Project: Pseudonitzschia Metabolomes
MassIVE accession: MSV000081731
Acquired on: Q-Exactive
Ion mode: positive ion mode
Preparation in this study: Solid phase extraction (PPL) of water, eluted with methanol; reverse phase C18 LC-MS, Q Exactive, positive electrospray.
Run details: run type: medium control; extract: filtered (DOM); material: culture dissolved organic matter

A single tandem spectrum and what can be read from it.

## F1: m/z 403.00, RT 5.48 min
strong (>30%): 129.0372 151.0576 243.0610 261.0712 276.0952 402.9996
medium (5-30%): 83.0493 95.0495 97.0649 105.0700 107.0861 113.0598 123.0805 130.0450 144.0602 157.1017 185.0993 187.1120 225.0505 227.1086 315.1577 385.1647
By mass alone: 157.1017 C12H13+, 123.0805 C8H11O+, 113.0598 C6H9O2+, 107.0861 C8H11+, 105.0700 C8H9+, 97.0649 C6H9O+, 95.0495 C6H7O+, 83.0493 C5H7O+. Formula: undetermined. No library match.
